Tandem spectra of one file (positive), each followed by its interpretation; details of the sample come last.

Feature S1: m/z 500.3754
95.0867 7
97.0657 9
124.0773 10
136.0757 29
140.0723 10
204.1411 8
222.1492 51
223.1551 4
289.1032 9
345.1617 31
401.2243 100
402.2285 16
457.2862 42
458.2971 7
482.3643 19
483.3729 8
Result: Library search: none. No confident formula. Neutral losses: H2O to 482.3643. Small ions: 136.0757 C8H10NO+. Commonly read as 136.0757 (tyrosine immonium), though other structures fit. Elutes at 5.8 min.

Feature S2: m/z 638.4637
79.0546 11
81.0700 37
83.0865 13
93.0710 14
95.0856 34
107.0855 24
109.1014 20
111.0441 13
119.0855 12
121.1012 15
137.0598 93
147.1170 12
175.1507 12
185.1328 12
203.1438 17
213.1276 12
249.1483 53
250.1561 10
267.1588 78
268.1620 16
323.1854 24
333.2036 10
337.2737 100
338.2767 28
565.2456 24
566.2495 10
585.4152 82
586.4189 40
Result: Tentative composition C36H64NO8+. Elutes at 5.8 min.

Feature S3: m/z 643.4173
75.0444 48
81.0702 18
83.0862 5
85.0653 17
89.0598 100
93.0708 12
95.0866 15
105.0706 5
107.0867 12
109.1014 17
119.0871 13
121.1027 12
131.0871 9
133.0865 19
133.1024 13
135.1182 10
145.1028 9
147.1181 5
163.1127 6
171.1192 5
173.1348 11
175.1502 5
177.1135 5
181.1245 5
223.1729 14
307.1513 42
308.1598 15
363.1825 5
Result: Tentative composition C36H60NaO8+. Elutes at 5.8 min.

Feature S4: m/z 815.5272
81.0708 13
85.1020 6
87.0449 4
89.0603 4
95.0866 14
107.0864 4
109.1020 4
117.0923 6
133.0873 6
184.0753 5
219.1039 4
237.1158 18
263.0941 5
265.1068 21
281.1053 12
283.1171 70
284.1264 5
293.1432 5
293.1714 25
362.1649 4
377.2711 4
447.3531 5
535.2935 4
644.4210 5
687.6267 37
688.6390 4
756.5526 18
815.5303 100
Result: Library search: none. No confident formula. Small ions: 89.0603 C4H9O2+, 87.0449 C4H7O2+. Elutes at 6.4 min.

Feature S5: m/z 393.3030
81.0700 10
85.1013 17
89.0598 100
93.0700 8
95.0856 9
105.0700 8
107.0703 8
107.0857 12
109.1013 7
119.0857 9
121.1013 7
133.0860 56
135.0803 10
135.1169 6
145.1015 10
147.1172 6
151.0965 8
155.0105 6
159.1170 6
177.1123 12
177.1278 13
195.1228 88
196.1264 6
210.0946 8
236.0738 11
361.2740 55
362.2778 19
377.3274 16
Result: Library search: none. No confident formula. Small ions: 145.1015 C11H13+, 133.0860 C6H13O3+, 119.0857 C9H11+, 107.0857 C8H11+, 95.0856 C7H11+, 89.0598 C4H9O2+, 85.1013 C6H13+, 81.0700 C6H9+. Commonly read as 133.0860 (polyethylene glycol unit), 89.0598 (polyethylene glycol unit), though other structures fit. Elutes at 5.6 min.

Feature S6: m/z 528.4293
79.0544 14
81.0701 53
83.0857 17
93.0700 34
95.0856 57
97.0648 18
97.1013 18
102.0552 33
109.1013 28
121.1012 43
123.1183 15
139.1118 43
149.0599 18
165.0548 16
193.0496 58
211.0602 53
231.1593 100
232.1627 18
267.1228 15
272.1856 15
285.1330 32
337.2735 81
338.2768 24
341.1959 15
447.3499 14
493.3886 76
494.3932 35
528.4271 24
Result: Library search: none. No confident formula. Small ions: 139.1118 C9H15O+, 121.1012 C9H13+, 109.1013 C8H13+, 102.0552 C4H8NO2+, 97.0648 C6H9O+, 95.0856 C7H11+, 93.0700 C7H9+, 81.0701 C6H9+. Elutes at 5.8 min.

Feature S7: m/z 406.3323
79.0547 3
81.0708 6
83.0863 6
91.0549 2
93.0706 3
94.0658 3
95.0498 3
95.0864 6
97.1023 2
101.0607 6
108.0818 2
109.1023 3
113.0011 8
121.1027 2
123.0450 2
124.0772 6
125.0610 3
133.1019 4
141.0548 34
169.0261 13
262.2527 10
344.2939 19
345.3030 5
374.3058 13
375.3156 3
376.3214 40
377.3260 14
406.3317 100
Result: Tentative composition C25H44NO3+. Elutes at 6.2 min.

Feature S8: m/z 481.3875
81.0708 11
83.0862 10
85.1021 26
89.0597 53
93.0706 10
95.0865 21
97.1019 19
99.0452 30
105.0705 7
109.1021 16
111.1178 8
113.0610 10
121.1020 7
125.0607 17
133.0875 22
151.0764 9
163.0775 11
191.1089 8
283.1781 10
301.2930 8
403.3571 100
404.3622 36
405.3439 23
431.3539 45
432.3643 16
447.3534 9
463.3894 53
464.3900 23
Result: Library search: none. No confident formula. Small ions: 105.0705 C8H9+, 97.1019 C7H13+, 93.0706 C7H9+, 89.0597 C4H9O2+, 83.0862 C6H11+. Commonly read as 89.0597 (polyethylene glycol unit), though other structures fit. Elutes at 6.0 min.

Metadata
Sample origin: Zea mays with Bacillus subtilis
Instrument: Q-Exactive
Preparation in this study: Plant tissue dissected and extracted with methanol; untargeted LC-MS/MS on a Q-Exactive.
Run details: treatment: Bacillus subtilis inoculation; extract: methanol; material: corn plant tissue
Data set: Corn-Bacillus Interaction V
